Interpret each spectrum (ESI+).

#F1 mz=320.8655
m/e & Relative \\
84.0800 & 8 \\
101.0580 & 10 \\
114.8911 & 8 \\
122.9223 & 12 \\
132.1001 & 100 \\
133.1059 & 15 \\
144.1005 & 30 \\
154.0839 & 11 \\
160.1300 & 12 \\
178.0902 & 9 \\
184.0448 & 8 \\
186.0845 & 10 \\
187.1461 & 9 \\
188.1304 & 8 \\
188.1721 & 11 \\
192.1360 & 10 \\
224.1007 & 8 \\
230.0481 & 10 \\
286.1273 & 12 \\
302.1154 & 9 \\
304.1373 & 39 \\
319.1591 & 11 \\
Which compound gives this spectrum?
Low-mass fragments fit 84.0800 C5H10N+. Observed at 14 s.

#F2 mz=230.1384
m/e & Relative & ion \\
81.0677 & 5 &  \\
86.0941 & 8 &  \\
91.0533 & 6 & C7H7+ \\
95.0511 & 4 &  \\
95.0847 & 6 & C7H11+ \\
97.0653 & 4 &  \\
99.0447 & 4 &  \\
107.0822 & 5 &  \\
109.0636 & 5 & C7H9O+ \\
112.0763 & 4 &  \\
118.9413 & 6 &  \\
119.0834 & 5 &  \\
121.0619 & 5 &  \\
123.0788 & 11 &  \\
147.1147 & 6 &  \\
148.1125 & 5 &  \\
153.0224 & 8 &  \\
153.0623 & 4 &  \\
166.1210 & 65 & C10H16NO+ \\
167.1273 & 6 &  \\
184.1314 & 100 & C10H18NO2+ \\
185.1346 & 10 &  \\
What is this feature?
Tentative composition C11H20NO4+. The call may need more than this one scan. Confidence 0.84. Observed at 50 s.

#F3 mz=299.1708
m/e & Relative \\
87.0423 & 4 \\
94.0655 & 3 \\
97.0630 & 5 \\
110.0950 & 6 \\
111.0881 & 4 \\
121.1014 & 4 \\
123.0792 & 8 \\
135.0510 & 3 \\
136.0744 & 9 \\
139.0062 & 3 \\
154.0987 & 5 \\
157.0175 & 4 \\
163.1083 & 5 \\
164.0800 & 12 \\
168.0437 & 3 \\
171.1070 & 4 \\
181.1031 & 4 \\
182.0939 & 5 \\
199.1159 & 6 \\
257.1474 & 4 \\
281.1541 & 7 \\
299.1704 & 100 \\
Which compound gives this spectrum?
Low-mass fragments fit 110.0950 C7H12N+. Observed at 137 s.

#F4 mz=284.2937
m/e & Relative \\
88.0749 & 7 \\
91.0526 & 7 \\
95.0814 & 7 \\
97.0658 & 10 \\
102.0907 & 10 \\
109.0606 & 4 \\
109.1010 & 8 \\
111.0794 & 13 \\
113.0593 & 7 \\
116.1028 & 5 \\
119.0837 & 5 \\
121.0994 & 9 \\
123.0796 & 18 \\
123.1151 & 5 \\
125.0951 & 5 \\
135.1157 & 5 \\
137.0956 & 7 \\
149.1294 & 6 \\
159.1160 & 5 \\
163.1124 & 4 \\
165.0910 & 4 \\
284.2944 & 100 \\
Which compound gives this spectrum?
Tentative composition C18H38NO+. Observed at 538 s.

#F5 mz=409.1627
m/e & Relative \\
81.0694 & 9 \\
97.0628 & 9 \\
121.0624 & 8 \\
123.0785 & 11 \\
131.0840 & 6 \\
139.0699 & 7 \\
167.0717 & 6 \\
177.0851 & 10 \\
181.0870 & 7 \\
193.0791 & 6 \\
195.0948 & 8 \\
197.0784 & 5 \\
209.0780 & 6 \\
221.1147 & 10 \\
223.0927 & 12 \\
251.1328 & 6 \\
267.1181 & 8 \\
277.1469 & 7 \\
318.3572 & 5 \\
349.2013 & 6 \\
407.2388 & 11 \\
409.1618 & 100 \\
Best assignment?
Tentative composition C22H26NaO6+. This ion alone may not settle the call. Observed at 349 s.

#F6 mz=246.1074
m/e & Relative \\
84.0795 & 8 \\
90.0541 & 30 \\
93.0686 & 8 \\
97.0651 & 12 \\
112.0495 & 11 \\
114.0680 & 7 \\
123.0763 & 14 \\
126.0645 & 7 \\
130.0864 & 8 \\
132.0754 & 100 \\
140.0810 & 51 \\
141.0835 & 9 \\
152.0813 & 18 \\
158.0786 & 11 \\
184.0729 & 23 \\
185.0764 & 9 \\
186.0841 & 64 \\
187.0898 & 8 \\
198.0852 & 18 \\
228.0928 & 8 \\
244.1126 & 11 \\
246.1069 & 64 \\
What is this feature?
Low-mass fragments fit 126.0645 C5H8N3O+, 112.0495 C4H6N3O+, 93.0686 C7H9+, 90.0541 C3H8NO2+, 84.0795 C5H10N+. Observed at 18 s.

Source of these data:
Organism listed for the study: Homo sapiens
Mass spectrometer: maXis
Study design: A foodomics reference dataset profiling metabolites of many foods, beverages, feces and plasma by untargeted LC-MS/MS. Each run is a different food item, so there is no designed comparison between conditions.
Method: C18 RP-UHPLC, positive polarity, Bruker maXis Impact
Extract: ethanol
Project: CIAO C18-LC-MS/MS Positive Polarity
Keywords: fecal, plasma, food
Repository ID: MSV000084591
